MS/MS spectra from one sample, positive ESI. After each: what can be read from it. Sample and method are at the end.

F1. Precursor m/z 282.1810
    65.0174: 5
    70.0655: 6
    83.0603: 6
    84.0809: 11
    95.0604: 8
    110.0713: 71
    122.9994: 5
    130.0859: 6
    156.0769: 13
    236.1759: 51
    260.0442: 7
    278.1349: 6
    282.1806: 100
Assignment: Likely 3-(1H-imidazol-5-yl)-2-(octanoylamino)propanoic acid, CCCCCCCC(=O)NC(Cc1cnc[nH]1)C(=O)O or a close isomer (C14H23N3O3, [M+H]+). Likely class: Carboxylic acids and derivatives. Elutes at 0.7 min.
Peak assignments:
282.1806 C14H24N3O3+ precursor
236.1759 C13H22N3O+ (CH2O2 lost)
156.0769 C6H10N3O2+ (C8H14O lost)
130.0859 C6H12NO2+ (C8H12N2O lost)
110.0713 C5H8N3+ (C9H16O3 lost)
95.0604 C5H7N2+ (C9H17NO3 lost)
84.0809 C5H10N+ (C9H14N2O3 lost)
83.0603 C4H7N2+ (C10H17NO3 lost)
70.0655 C4H8N+
Possible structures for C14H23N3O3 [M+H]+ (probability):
3-(1H-imidazol-5-yl)-2-(octanoylamino)propanoic acid, CCCCCCCC(=O)NC(Cc1cnc[nH]1)C(=O)O 21%
not listed 79%

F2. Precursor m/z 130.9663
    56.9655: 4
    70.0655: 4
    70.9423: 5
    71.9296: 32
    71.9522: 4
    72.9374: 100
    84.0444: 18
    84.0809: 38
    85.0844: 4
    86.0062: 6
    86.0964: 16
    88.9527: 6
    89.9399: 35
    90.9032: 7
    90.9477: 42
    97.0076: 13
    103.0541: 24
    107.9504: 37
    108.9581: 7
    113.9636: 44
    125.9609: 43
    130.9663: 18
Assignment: Likely inorganic or metal-containing ion. Elutes at 0.6 min.

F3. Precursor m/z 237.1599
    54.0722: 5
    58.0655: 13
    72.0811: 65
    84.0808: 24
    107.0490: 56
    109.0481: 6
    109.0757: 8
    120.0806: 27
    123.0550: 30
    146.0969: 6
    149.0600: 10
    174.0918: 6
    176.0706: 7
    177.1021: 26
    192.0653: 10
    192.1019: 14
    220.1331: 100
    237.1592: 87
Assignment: [M+H]+ of C13H20N2O2; best candidate, uncertain: N-(4-aminobutyl)-3-(4-hydroxyphenyl)propanimidic acid, NCCCCNC(=O)CCc1ccc(O)cc1. Elutes at 0.6 min.
Peak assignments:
237.1592 C13H21N2O2+ precursor
220.1331 C13H18NO2+ (NH3 lost)
192.1019 C11H14NO2+ (C2H7N lost)
177.1021 C10H13N2O+ (C3H8O lost)
174.0918 C11H12NO+ (C2H9NO lost)
149.0600 C9H9O2+ (C4H12N2 lost)
146.0969 C10H12N+ (C3H9NO2 lost)
123.0550 C6H7N2O+ (C7H14O lost)
120.0806 C8H10N+ (C5H11NO2 lost)
109.0757 C6H9N2+ (C7H12O2 lost)
107.0490 C7H7O+ (C6H14N2O lost)
84.0808 C5H10N+ (C8H11NO2 lost)
72.0811 C4H10N+ (C9H11NO2 lost)
58.0655 C3H8N+ (C10H13NO2 lost)
Possible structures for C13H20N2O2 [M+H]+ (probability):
N-(4-aminobutyl)-3-(4-hydroxyphenyl)propanimidic acid, NCCCCNC(=O)CCc1ccc(O)cc1 61%
N-(4-aminobutyl)-3-(2-hydroxyphenyl)propanamide, NCCCCNC(=O)CCc1ccccc1O 4%
not listed 35%

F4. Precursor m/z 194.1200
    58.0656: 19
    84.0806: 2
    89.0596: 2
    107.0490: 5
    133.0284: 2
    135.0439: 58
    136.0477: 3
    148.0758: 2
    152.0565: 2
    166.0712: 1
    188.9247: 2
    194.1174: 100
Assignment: Likely formula C11H15NO2 ([M+H]+, ion C11H16NO2+). Elutes at 0.6 min.
Peak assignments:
194.1174 C11H16NO2+ precursor
135.0439 C8H7O2+ (C3H9N lost)
107.0490 C7H7O+ (C4H9NO lost)
58.0656 C3H8N+ (C8H8O2 lost)
Possible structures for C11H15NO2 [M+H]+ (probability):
Butyl 4-aminobenzoate, CCCCOC(=O)c1ccc(N)cc1 29%
pentyl pyridine-4-carboxylate, CCCCCOC(=O)c1ccncc1 7%
not listed 64%

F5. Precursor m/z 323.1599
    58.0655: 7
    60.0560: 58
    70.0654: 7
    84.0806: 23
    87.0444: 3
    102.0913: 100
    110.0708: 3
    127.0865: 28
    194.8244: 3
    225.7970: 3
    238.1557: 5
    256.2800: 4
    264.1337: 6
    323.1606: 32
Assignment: Tentative composition C16H23N2O5+. Another ion of the same compound would help confirm this. Elutes at 0.7 min.
Peak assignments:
323.1606 C16H23N2O5+ precursor
127.0865 C6H11N2O+ (C10H12O4 lost)
102.0913 C5H12NO+
84.0806 C5H10N+
70.0654 C4H8N+
58.0655 C3H8N+

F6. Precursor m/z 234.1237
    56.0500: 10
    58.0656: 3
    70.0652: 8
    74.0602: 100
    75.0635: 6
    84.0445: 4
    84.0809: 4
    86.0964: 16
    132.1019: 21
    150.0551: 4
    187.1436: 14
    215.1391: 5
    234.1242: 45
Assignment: Tentative composition C12H16N3O2+. The call may need more than this one scan. Elutes at 0.6 min.
Peak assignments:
234.1242 C12H16N3O2+ precursor
86.0964 C5H12N+ (C7H4N2O2 lost)
74.0602 C3H8NO+ (C9H8N2O lost)
70.0652 C4H8N+ (C8H8N2O2 lost)
56.0500 C3H6N+ (C9H10N2O2 lost)

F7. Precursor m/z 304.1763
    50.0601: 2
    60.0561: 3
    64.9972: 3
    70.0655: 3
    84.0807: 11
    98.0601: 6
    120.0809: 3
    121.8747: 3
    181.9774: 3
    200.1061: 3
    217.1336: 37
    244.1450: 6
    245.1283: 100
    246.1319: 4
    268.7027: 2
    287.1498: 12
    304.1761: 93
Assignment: Likely N=C(N)NCCCC1NC(=O)C(Cc2ccccc2)NC1=O or a close isomer (C15H21N5O2, [M+H]+). Elutes at 0.7 min.
Peak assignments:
304.1761 C15H22N5O2+ precursor
287.1498 C15H19N4O2+ (NH3 lost)
245.1283 C14H17N2O2+ (CH5N3 lost)
244.1450 C14H18N3O+ (CH4N2O lost)
217.1336 C13H17N2O+ (C2H5N3O lost)
98.0601 C5H8NO+
84.0807 C5H10N+
Possible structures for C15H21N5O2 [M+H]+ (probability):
N=C(N)NCCCC1NC(=O)C(Cc2ccccc2)NC1=O 74%
not listed 26%

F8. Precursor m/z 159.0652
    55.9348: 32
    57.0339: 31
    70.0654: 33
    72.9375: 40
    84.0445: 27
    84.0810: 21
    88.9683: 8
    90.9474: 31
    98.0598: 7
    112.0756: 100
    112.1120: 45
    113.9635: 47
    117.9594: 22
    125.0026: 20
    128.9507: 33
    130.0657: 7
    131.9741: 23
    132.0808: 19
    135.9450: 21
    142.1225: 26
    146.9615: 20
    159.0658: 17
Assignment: Low-mass fragments fit 98.0598 C5H8NO+, 84.0445 C4H6NO+, 57.0339 C3H5O+. Elutes at 0.6 min.

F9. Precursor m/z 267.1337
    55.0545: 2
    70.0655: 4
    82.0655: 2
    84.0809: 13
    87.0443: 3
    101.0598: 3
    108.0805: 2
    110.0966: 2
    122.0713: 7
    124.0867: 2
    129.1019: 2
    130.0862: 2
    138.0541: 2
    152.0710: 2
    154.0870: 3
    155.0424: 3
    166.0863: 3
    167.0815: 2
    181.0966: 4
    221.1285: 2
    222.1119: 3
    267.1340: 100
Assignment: Likely formula C13H18N2O4 ([M+H]+, ion C13H19N2O4+). Elutes at 0.6 min.
Peak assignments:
267.1340 C13H19N2O4+ precursor
222.1119 C12H16NO3+ (CH3NO lost)
221.1285 C12H17N2O2+ (CH2O2 lost)
181.0966 C9H13N2O2+ (C4H6O2 lost)
167.0815 C8H11N2O2+ (C5H8O2 lost)
166.0863 C9H12NO2+ (C4H7NO2 lost)
154.0870 C8H12NO2+ (C5H7NO2 lost)
152.0710 C8H10NO2+ (C5H9NO2 lost)
138.0541 C7H8NO2+ (C6H11NO2 lost)
130.0862 C6H12NO2+ (C7H7NO2 lost)
129.1019 C6H13N2O+ (C7H6O3 lost)
110.0966 C7H12N+ (C6H7NO4 lost)
108.0805 C7H10N+ (C6H9NO4 lost)
101.0598 C5H9O2+ (C8H10N2O2 lost)
87.0443 C4H7O2+ (C9H12N2O2 lost)
84.0809 C5H10N+ (C8H9NO4 lost)
82.0655 C5H8N+ (C8H11NO4 lost)
70.0655 C4H8N+ (C9H11NO4 lost)
55.0545 C4H7+

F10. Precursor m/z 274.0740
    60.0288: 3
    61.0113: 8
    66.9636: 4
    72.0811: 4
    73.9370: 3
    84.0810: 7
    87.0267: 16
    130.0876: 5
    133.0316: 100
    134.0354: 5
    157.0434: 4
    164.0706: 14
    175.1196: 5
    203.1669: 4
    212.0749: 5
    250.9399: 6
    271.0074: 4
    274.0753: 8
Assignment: Tentative composition C11H16NO5S+. Elutes at 0.8 min.
Peak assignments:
274.0753 C11H16NO5S+ precursor
164.0706 C9H10NO2+ (C2H6O3S lost)
133.0316 C5H9O2S+ (C6H7NO3 lost)
87.0267 C4H7S+ (C7H9NO5 lost)
84.0810 C5H10N+ (C6H6O5S lost)
72.0811 C4H10N+
61.0113 C2H5S+

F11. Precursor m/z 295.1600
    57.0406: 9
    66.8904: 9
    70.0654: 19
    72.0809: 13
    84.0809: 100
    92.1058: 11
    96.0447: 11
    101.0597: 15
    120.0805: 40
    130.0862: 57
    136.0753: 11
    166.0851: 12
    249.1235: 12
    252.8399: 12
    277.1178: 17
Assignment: Low-mass fragments fit 130.0862 C6H12NO2+, 120.0805 C8H10N+, 96.0447 C5H6NO+, 84.0809 C5H10N+, 72.0809 C4H10N+, 70.0654 C4H8N+. Elutes at 0.6 min.

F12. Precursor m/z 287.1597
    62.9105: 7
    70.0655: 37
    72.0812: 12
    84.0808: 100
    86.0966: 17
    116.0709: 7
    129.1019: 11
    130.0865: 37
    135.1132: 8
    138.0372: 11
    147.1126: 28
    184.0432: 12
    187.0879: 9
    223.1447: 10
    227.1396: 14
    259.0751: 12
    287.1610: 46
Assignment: Likely formula C13H22N2O5 ([M+H]+, ion C13H23N2O5+). Elutes at 0.6 min.
Peak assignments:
287.1610 C13H23N2O5+ precursor
227.1396 C11H19N2O3+ (C2H4O2 lost)
223.1447 C12H19N2O2+ (CH2O2 + H2O lost)
147.1126 C6H15N2O2+ (C7H8O3 lost)
135.1132 C5H15N2O2+ (C8H8O3 lost)
130.0865 C6H12NO2+ (C7H11NO3 lost)
129.1019 C6H13N2O+ (C7H10O4 lost)
116.0709 C5H10NO2+ (C8H13NO3 lost)
86.0966 C5H12N+
84.0808 C5H10N+
72.0812 C4H10N+
70.0655 C4H8N+

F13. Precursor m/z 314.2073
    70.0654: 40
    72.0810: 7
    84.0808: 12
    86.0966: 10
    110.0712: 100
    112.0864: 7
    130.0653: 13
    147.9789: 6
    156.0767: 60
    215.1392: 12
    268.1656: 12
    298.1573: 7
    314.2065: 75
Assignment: Likely formula C15H27N3O4 ([M+H]+, ion C15H28N3O4+). This scan alone may not settle the call. Elutes at 0.7 min.
Peak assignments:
314.2065 C15H28N3O4+ precursor
268.1656 C13H22N3O3+ (C2H6O lost)
215.1392 C10H19N2O3+ (C5H9NO lost)
156.0767 C6H10N3O2+ (C9H18O2 lost)
130.0653 C9H8N+ (C6H20N2O4 lost)
112.0864 C5H10N3+
110.0712 C5H8N3+
86.0966 C5H12N+
84.0808 C5H10N+
72.0810 C4H10N+
70.0654 C4H8N+

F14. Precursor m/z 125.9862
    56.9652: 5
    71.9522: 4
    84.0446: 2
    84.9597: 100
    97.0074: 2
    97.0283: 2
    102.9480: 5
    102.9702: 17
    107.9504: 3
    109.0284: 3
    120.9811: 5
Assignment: Probably not a sample metabolite as such: calcium adduct ion, CaC3H4NO2+. Elutes at 0.7 min.

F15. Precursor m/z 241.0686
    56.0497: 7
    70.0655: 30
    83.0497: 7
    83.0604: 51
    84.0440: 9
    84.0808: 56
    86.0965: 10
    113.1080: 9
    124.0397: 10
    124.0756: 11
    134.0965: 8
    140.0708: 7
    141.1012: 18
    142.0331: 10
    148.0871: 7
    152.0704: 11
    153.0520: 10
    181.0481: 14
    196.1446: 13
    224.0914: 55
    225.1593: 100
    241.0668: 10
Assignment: Losses from the precursor: C2H4O2 to 181.0481. Low-mass fragments fit 124.0397 C6H6NO2+, 84.0440 C4H6NO+, 83.0604 C4H7N2+, 83.0497 C5H7O+, 70.0655 C4H8N+, 56.0497 C3H6N+. Elutes at 0.6 min.

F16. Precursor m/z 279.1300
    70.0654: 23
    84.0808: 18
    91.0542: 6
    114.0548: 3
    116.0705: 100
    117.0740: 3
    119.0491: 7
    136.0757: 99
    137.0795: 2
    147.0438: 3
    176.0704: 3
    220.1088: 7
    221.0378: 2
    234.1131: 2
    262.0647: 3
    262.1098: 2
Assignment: Low-mass fragments fit 136.0757 C8H10NO+, 116.0705 C5H10NO2+, 91.0542 C7H7+, 84.0808 C5H10N+, 70.0654 C4H8N+. Tentative formulas, best first: C9H19N4O6+, score 0.13. Elutes at 0.6 min.

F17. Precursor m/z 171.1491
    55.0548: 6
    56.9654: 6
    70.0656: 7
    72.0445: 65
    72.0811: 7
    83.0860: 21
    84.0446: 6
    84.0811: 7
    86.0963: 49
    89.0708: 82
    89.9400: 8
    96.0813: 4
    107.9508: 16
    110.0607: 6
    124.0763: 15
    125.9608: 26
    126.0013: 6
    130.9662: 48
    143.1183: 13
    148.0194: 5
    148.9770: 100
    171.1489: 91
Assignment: Tentative composition C9H19N2O+. Elutes at 0.6 min.
Peak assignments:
171.1489 C9H19N2O+ precursor
143.1183 C7H15N2O+ (C2H4 lost)
96.0813 C6H10N+ (C3H9NO lost)
89.0708 C3H9N2O+ (C6H10 lost)
86.0963 C5H12N+ (C4H7NO lost)
84.0811 C5H10N+ (C4H9NO lost)
84.0446 C4H6NO+ (C5H13N lost)
83.0860 C6H11+ (C3H8N2O lost)
72.0811 C4H10N+ (C5H9NO lost)
72.0445 C3H6NO+ (C6H13N lost)
70.0656 C4H8N+ (C5H11NO lost)
55.0548 C4H7+ (C5H12N2O lost)

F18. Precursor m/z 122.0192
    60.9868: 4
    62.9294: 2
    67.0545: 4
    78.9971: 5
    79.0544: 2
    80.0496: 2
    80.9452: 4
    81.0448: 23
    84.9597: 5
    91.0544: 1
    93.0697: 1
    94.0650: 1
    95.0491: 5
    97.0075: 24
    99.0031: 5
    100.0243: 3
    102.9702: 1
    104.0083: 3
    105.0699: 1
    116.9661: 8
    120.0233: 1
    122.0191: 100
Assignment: Losses from the precursor: H2O to 104.0083. Elutes at 0.7 min.

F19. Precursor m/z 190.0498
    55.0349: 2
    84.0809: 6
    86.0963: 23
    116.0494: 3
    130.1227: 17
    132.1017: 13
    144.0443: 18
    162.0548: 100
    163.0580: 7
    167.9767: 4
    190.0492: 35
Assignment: [M+H]+ of C10H7NO3; best candidate, uncertain: Kynurenic acid, O=C(O)c1cc(=O)c2ccccc2[nH]1. Elutes at 0.7 min.
Peak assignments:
190.0492 C10H8NO3+ precursor
162.0548 C9H8NO2+ (CO lost)
144.0443 C9H6NO+ (CH2O2 lost)
Possible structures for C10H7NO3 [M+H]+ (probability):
Kynurenic acid, O=C(O)c1cc(=O)c2ccccc2[nH]1 66%
8-hydroxy-2-quinolinecarboxylic acid, O=C(O)c1ccc2cccc(O)c2n1 5%
3-Hydroxyquinoline-2-carboxylic acid, O=C(O)c1nc2ccccc2cc1O 3%
not listed 26%

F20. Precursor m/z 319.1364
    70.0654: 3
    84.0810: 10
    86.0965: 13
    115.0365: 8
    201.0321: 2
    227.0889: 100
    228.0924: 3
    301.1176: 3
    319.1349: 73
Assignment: Low-mass fragments fit 86.0965 C5H12N+, 84.0810 C5H10N+. Elutes at 0.6 min.

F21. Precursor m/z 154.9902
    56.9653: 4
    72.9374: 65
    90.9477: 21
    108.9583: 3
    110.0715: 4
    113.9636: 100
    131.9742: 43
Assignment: Likely inorganic or metal-containing ion. Elutes at 0.7 min.

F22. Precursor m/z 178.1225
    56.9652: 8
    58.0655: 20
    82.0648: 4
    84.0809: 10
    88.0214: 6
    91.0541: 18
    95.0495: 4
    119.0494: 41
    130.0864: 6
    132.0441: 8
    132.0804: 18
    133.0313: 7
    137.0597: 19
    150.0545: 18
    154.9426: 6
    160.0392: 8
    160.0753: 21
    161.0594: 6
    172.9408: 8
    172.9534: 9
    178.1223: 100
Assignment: Likely formula C11H15NO ([M+H]+, ion C11H16NO+). Elutes at 0.6 min.

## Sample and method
Organism: Mus musculus
Instrument: Q Exactive
Preparation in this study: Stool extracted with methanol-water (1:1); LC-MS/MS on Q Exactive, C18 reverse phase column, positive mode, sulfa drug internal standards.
Strain: C57BL/6N
Time: post stress
Sleep: ad libitum
Method: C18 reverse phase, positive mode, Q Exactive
Extract: methanol-water (1:1)
Treatment: BBS (control)
Material: stool
Latitude and longitude as deposited: 42.06 N, 87.67 W
Dataset: ONR Primary - Stool
MassIVE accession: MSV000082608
